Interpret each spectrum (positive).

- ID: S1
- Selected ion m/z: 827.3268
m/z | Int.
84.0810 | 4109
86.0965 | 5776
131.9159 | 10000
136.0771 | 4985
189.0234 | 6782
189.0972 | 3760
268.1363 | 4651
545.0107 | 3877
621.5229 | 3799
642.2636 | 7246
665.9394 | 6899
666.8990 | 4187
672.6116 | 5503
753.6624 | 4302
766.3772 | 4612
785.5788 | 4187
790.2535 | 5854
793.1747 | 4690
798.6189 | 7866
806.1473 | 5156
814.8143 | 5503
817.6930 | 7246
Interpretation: Unassigned. The spectrum may be mixed. Observed at 7.0 min. CE 15.

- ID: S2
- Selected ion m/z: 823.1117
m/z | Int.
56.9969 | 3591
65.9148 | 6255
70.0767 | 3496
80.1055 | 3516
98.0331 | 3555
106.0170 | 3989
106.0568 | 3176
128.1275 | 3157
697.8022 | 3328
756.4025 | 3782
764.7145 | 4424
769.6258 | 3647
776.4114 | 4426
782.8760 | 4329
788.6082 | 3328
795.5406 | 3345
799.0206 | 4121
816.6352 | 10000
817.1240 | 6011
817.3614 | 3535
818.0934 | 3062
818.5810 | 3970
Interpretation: Unassigned. The spectrum may be mixed. Observed at 7.0 min. CE 15.

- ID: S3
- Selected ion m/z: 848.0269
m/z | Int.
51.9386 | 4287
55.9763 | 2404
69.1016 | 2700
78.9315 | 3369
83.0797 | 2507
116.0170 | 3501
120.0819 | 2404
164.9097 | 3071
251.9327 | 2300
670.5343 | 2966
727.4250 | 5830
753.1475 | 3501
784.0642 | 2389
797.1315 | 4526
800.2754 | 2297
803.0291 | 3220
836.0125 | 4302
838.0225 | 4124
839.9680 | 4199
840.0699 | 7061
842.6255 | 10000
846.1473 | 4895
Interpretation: Unassigned. The spectrum may be mixed. Observed at 7.1 min. CE 15.

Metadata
Instrument: Waters SYNAPT G2-S
